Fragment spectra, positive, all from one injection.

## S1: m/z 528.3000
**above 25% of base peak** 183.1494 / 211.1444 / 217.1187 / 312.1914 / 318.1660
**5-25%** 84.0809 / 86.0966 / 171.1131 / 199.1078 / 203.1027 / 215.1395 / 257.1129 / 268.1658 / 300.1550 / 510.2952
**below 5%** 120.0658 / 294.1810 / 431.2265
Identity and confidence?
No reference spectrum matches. Formula: undetermined. Low-mass fragments fit 171.1131 C8H15N2O2+, 86.0966 C5H12N+, 84.0809 C5H10N+. Often a marker: 86.0966 (leucine or isoleucine immonium); isomers are possible. RT 1.5 min.

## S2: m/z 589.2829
**above 25% of base peak** 187.1078 [C8H15N2O3+]
**5-25%** 86.0967 [C5H12N+] / 105.0662 [C3H9N2O2+] / 110.0713 [C5H8N3+] / 129.1025 [C6H13N2O+] / 171.0764 [C7H11N2O3+] / 191.0821 [C10H11N2O2+] / 268.0922 / 285.1198 [C11H17N4O5+] / 286.1004 [C6H16N5O8+] / 286.1768 [C13H24N3O4+] / 357.1784 / 363.1762 [C15H27N2O8+] / 375.1881 [C15H27N4O7+] / 385.1711 / 403.1842 / 474.2080 [C20H32N3O10+] / 589.2792 [precursor]
Best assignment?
Likely formula C24H40N6O11 ([M+H]+, ion C24H41N6O11+). Likely class: Carboxylic acids and derivatives. This scan alone may not settle the call. Estimated probability 0.87. RT 0.9 min.

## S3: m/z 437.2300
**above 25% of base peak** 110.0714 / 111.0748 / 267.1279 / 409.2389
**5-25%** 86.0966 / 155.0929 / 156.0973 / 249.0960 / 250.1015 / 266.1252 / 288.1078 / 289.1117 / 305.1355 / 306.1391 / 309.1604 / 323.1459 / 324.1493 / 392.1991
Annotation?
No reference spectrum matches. Formula: undetermined. Low-mass fragments fit 155.0929 C6H11N4O+, 110.0714 C5H8N3+, 86.0966 C5H12N+. Often a marker: 110.0714 (histidine immonium); isomers are possible. RT 1.0 min.

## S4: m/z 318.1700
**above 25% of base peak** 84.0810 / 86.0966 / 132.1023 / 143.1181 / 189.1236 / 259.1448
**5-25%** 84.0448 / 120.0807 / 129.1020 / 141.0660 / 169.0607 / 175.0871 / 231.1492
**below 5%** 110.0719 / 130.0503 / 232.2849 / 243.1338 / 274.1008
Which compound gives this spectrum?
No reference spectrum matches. Formula: undetermined. Low-mass fragments fit 143.1181 C7H15N2O+, 141.0660 C6H9N2O2+, 132.1023 C6H14NO2+, 120.0807 C8H10N+, 86.0966 C5H12N+, 84.0810 C5H10N+, 84.0448 C4H6NO+. Often a marker: 86.0966 (leucine or isoleucine immonium), 84.0810 (lysine or pipecolate immonium), 84.0448 (glutamate or glutamine fragment); isomers are possible. RT 0.8 min.

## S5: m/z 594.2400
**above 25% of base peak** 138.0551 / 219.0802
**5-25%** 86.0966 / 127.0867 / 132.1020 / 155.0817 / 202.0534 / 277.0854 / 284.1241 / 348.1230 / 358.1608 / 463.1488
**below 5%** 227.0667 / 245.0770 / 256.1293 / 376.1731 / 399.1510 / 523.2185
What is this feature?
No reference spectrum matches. Formula: undetermined. Low-mass fragments fit 155.0817 C7H11N2O2+, 138.0551 C7H8NO2+, 132.1020 C6H14NO2+, 127.0867 C6H11N2O+, 86.0966 C5H12N+. RT 1.5 min.

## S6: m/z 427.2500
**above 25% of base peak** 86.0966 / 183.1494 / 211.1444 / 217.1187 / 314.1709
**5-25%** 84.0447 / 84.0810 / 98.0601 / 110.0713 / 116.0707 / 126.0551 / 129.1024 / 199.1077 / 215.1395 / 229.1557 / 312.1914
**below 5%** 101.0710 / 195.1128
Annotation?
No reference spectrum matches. Formula: undetermined. Low-mass fragments fit 129.1024 C6H13N2O+, 126.0551 C6H8NO2+, 116.0707 C5H10NO2+, 110.0713 C5H8N3+, 98.0601 C5H8NO+, 86.0966 C5H12N+, 84.0810 C5H10N+, 84.0447 C4H6NO+. Often a marker: 110.0713 (histidine immonium), 86.0966 (leucine or isoleucine immonium); isomers are possible. RT 1.4 min.

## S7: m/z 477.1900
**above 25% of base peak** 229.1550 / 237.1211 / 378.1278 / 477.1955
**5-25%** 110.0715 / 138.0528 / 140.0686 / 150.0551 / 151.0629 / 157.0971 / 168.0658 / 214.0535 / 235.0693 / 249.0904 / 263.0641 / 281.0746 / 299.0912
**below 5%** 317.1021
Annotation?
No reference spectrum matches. Formula: undetermined. Low-mass fragments fit 168.0658 C8H10NO3+, 157.0971 C7H13N2O2+, 110.0715 C5H8N3+. Often a marker: 110.0715 (histidine immonium); isomers are possible. RT 1.4 min.

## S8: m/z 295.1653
**above 25% of base peak** 86.0966 [C5H12N+] / 120.0809 [C8H10N+] / 136.0760 [C8H10NO+] / 166.0864 [C9H12NO2+]
**5-25%** 84.0447 [C4H6NO+] / 84.0810 [C5H10N+] / 130.0499 [C5H8NO3+] / 136.0868 / 182.0814 [C9H12NO3+] / 186.0913 [C12H12NO+] / 232.0969 [C13H14NO3+ (loss of C2H9NO)] / 278.1017
**below 5%** 95.0604 / 131.0492 / 149.0590 / 159.0769 / 165.0550 / 253.0293
Annotation?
Likely formula C15H22N2O4 ([M+H]+, ion C15H23N2O4+). Likely class: Carboxylic acids and derivatives. Estimated probability 0.96. RT 1.3 min.
Candidates for C15H22N2O4 [M+H]+, with the chance of each: H-Leu-Tyr-OH, CC(C)CC(N)C(=O)NC(Cc1ccc(O)cc1)C(=O)O: 0.19; Ile-Tyr, CCC(C)C(N)C(=O)NC(Cc1ccc(O)cc1)C(=O)O: 0.06; other: 0.75

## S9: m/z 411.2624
**above 25% of base peak** 213.1240 [C10H17N2O3+]
**5-25%** 84.0443 [C4H6NO+] / 84.0811 [C5H10N+] / 110.0713 [C5H8N3+] / 110.9461 / 116.0707 [C5H10NO2+] / 122.9783 / 124.8391 / 129.1022 [C6H13N2O+] / 143.8538 / 189.0753 [C8H13O5+] / 298.0974 / 310.1738 / 314.1132 / 365.8516
Which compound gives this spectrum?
Ion formula probably C20H35N4O5+. Estimated probability 0.51. RT 1.0 min.

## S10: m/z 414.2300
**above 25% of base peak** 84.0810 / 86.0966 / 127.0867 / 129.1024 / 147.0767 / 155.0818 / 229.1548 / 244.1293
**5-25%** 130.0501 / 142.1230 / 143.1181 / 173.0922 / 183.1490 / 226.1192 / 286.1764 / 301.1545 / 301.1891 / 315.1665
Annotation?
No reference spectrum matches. Formula: undetermined. Low-mass fragments fit 173.0922 C7H13N2O3+, 155.0818 C7H11N2O2+, 147.0767 C5H11N2O3+, 143.1181 C7H15N2O+, 142.1230 C8H16NO+, 130.0501 C5H8NO3+, 129.1024 C6H13N2O+, 127.0867 C6H11N2O+, 86.0966 C5H12N+, 84.0810 C5H10N+. Often a marker: 86.0966 (leucine or isoleucine immonium), 84.0810 (lysine or pipecolate immonium); isomers are possible. RT 0.6 min.

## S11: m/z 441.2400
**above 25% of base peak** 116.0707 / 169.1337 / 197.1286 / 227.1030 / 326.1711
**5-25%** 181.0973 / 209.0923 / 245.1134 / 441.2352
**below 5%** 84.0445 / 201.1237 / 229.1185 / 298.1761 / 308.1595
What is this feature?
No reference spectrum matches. Formula: undetermined. Low-mass fragments fit 169.1337 C9H17N2O+, 116.0707 C5H10NO2+. RT 1.1 min.

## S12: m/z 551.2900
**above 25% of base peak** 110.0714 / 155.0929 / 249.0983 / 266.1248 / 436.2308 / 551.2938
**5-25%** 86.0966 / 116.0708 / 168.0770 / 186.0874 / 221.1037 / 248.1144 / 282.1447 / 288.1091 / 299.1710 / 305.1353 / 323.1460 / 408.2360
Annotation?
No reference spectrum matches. Formula: undetermined. Low-mass fragments fit 168.0770 C7H10N3O2+, 155.0929 C6H11N4O+, 116.0708 C5H10NO2+, 110.0714 C5H8N3+, 86.0966 C5H12N+. Often a marker: 110.0714 (histidine immonium); isomers are possible. RT 1.5 min.

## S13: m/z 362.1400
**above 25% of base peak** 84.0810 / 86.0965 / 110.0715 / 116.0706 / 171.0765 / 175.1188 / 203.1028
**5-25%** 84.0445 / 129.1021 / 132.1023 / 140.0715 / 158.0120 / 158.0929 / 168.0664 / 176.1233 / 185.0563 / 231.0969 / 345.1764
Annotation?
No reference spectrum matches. Formula: undetermined. Low-mass fragments fit 171.0765 C7H11N2O3+, 168.0664 C8H10NO3+, 158.0929 C6H12N3O2+, 132.1023 C6H14NO2+, 129.1021 C6H13N2O+, 116.0706 C5H10NO2+, 110.0715 C5H8N3+, 86.0965 C5H12N+, 84.0810 C5H10N+, 84.0445 C4H6NO+. Often a marker: 110.0715 (histidine immonium), 86.0965 (leucine or isoleucine immonium), 84.0810 (lysine or pipecolate immonium); isomers are possible. RT 1.0 min.

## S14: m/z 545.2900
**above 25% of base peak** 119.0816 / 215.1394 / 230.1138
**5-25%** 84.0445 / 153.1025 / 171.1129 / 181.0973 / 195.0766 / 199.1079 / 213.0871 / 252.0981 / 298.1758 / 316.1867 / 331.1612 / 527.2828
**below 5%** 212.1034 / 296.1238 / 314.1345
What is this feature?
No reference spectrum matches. Formula: undetermined. Low-mass fragments fit 171.1129 C8H15N2O2+, 153.1025 C8H13N2O+, 119.0816 C4H11N2O2+, 84.0445 C4H6NO+. RT 1.0 min.

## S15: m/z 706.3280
**above 25% of base peak** 171.1128 [C8H15N2O2+] / 181.0973 [C9H13N2O2+] / 185.0919 [C8H13N2O3+] / 199.1080 [C9H15N2O3+] / 201.0871 [C8H13N2O4+] / 203.1026 [C8H15N2O4+] / 231.0977 [C9H15N2O5+] / 282.1450 [C13H20N3O4+] / 518.2458
**5-25%** 84.0446 [C4H6NO+] / 102.0548 [C4H8NO2+] / 116.0706 [C5H10NO2+] / 213.0860 [C7H11N5O3+•] / 238.1180 / 264.1341 [C13H18N3O3+] / 300.1559 [C13H22N3O5+] / 320.1447 / 429.1976
What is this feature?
Likely formula C28H47N7O14 ([M+H]+, ion C28H48N7O14+). Estimated probability 0.77. RT 0.6 min.

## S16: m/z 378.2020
**above 25% of base peak** 84.0447 [C4H6NO+] / 86.0967 [C5H12N+] / 110.0714 [C5H8N3+] / 116.0708 [C5H10NO2+] / 136.0759 [C8H10NO+] / 235.1445 [C13H19N2O2+]
**5-25%** 84.0810 [C5H10N+] / 101.0713 [C4H9N2O+] / 155.0929 / 169.1335 [C9H17N2O+] / 183.1493 [C10H19N2O+] / 197.1292 [C10H17N2O2+] / 199.1079 [C9H15N2O3+] / 235.1190 / 259.1346 / 266.1257 [C13H18N2O4+•] / 279.1343 [C14H19N2O4+ (loss of C5H9NO)] / 296.1606 [C14H22N3O4+ (loss of C5H6O)]
Identity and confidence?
[M+H]+ of C19H27N3O5; a weak lead is Tyr-Val-Pro, CC(C)C(NC(=O)C(N)Cc1ccc(O)cc1)C(=O)N1CCCC1C(=O)O or something close to it. Likely class: Carboxylic acids and derivatives. Estimated probability 0.51. RT 1.5 min.
Candidates for C19H27N3O5 [M+H]+, with the chance of each: Tyr-Val-Pro, CC(C)C(NC(=O)C(N)Cc1ccc(O)cc1)C(=O)N1CCCC1C(=O)O: 0.10; Val-Tyr-Pro, CC(C)C(N)C(=O)NC(Cc1ccc(O)cc1)C(=O)N1CCCC1C(=O)O: 0.09; other: 0.81

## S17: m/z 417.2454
**above 25% of base peak** 304.1611 [C11H22N5O5+] / 417.2462 [precursor]
**5-25%** 86.0966 [C5H12N+] / 112.0871 [C5H10N3+] / 115.0866 [C5H11N2O+] / 125.0712 [C6H9N2O+] / 129.1022 [C6H13N2O+] / 130.0500 [C5H8NO3+] / 140.0818 [C6H10N3O+] / 158.0927 [C6H12N3O2+] / 159.0918 [C10H11N2+] / 175.1191 [C6H15N4O2+] / 235.0833 / 256.1429 [C12H20N2O4+•] / 271.1766 [C12H23N4O3+] / 286.1515 [C11H20N5O4+] / 303.0974 / 304.1084
Which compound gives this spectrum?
Ion formula probably C17H33N6O6+. This spectrum alone may not be enough to confirm it. Estimated probability 0.55. RT 1.4 min.

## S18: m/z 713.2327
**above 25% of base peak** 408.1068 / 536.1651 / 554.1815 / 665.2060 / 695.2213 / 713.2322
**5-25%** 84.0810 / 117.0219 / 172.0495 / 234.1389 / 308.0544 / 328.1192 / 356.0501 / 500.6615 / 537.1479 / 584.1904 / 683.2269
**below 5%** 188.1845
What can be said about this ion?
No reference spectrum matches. Formula: undetermined. Losses from the precursor: H2O to 695.2213. Low-mass fragments fit 84.0810 C5H10N+. RT 1.3 min.

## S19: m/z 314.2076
**above 25% of base peak** 169.1337 [C9H17N2O+] / 197.1286 [C10H17N2O2+] / 215.1392 [C10H19N2O3+ (loss of C5H9NO)] / 217.1186 [C9H17N2O4+ (loss of C6H11N)]
**5-25%** 84.0808 [C5H10N+] / 126.0552 [C6H8NO2+] / 217.1542 [C10H21N2O3+ (loss of C5H7NO)] / 314.2085 [precursor]
**below 5%** 86.0965 [C5H12N+] / 129.1020 / 144.9367 / 195.1127 / 201.1233
What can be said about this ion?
[M+H]+ of C15H27N3O4; a weak lead is Val-Pro-Val, CC(C)C(N)C(=O)N1CCCC1C(=O)NC(C(=O)O)C(C)C or something close to it. Estimated probability 0.67. RT 1.2 min.
Candidates for C15H27N3O4 [M+H]+, with the chance of each: Val-Pro-Val, CC(C)C(N)C(=O)N1CCCC1C(=O)NC(C(=O)O)C(C)C: 0.67; other: 0.33

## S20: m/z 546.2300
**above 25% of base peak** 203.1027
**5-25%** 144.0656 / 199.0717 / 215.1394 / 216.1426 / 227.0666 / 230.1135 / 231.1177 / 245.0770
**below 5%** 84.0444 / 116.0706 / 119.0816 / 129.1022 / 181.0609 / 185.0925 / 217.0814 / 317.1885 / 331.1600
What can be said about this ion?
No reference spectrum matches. Tentative formulas, best first: C23H36N3O12+ (95% of fragment height). Top candidate: [M+H]+ of C23H35N3O12. Assuming C23H36N3O12+: peaks explained: 245.0770 C9H13N2O6+, 231.1177 C18H15+, 230.1135 C9H16N3O4+, 227.0666 C9H11N2O5+, 217.0814 C8H13N2O5+, 215.1394 C10H19N2O3+, 203.1027 C8H15N2O4+, 199.0717 C8H11N2O4+, 181.0609 C8H9N2O3+, 144.0656 C6H10NO3+, 119.0816 C4H11N2O2+. RT 0.9 min.

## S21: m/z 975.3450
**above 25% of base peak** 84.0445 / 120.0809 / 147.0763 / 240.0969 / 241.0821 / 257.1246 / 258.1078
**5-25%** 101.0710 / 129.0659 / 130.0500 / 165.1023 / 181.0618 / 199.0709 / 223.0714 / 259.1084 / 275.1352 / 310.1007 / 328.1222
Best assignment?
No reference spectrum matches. Formula: undetermined. Low-mass fragments fit 165.1023 C9H13N2O+, 147.0763 C5H11N2O3+, 130.0500 C5H8NO3+, 129.0659 C5H9N2O2+, 120.0809 C8H10N+, 101.0710 C4H9N2O+, 84.0445 C4H6NO+. Often a marker: 120.0809 (phenylalanine immonium), 84.0445 (glutamate or glutamine fragment); isomers are possible. RT 0.6 min.

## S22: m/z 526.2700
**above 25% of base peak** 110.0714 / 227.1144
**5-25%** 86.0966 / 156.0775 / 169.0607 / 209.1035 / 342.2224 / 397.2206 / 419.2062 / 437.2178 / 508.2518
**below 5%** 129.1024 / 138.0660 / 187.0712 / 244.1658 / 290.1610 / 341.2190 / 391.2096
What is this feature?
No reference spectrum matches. Formula: undetermined. Low-mass fragments fit 169.0607 C7H9N2O3+, 110.0714 C5H8N3+, 86.0966 C5H12N+. Often a marker: 110.0714 (histidine immonium), 86.0966 (leucine or isoleucine immonium); isomers are possible. RT 0.8 min.

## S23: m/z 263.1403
**above 25% of base peak** 86.0966 [C5H12N+] / 263.1393 [precursor]
**5-25%** 120.0809 [C8H10N+] / 136.0760 [C8H10NO+] / 150.0585 / 166.0871 [C9H12NO2+ (loss of C5H7NO)]
**below 5%** 84.0446 / 91.0544 [C7H7+] / 137.0792 / 155.9658 / 200.0717 [C12H10NO2+ (loss of C2H9NO)] / 203.1057 / 214.0935 / 217.1345 [C13H17N2O+ (loss of CH2O2)]
What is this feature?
Likely formula C14H18N2O3 ([M+H]+, ion C14H19N2O3+). Estimated probability 0.75. RT 1.1 min.

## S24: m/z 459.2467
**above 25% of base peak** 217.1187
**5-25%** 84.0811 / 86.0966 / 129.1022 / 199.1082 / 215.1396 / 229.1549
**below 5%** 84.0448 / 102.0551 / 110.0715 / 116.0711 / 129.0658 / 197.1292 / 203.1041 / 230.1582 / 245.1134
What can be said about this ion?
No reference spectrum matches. Formula: undetermined. Low-mass fragments fit 129.1022 C6H13N2O+, 86.0966 C5H12N+, 84.0811 C5H10N+. Often a marker: 86.0966 (leucine or isoleucine immonium); isomers are possible. RT 1.5 min.

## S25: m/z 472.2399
**above 25% of base peak** 84.0446 [C4H6NO+] / 102.0550 [C4H8NO2+] / 180.1132 [C9H14N3O+] / 181.0972 [C9H13N2O2+] / 183.1131 [C9H15N2O2+] / 208.1083 [C10H14N3O2+] / 209.0922 [C10H13N2O3+] / 229.1186 [C10H17N2O4+] / 338.1347 [C15H20N3O6+] / 454.2301 [C20H32N5O7+ (loss of H2O)]
**5-25%** 83.0606 [C4H7N2+] / 84.0810 [C5H10N+] / 118.0864 [C5H12NO2+] / 129.1023 [C6H13N2O+] / 211.1080 [C10H15N2O3+] / 227.1018 / 247.1290 [C10H19N2O5+] / 355.1626 [C15H23N4O6+]
Which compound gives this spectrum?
Likely formula C20H33N5O8 ([M+H]+, ion C20H34N5O8+). Estimated probability 0.72. RT 1.0 min.
Candidates for C20H33N5O8 [M+H]+, with the chance of each: CC(C)C(NC(=O)C(CCC(=O)O)NC(=O)C1CCCN1C(=O)C(N)CCC(N)=O)C(=O)O (in silico): 0.13; CC(C)C(NC(=O)C(CCC(=O)O)NC(=O)C(CCC(N)=O)NC(=O)C1CCCN1)C(=O)O (in silico): 0.03; other: 0.84

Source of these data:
Organism or sample type: Bacillus subtilis
MS platform: Q Exactive
Medium: LB
Material: whole cells
Title: Bacilus subtilis fungus interaction II
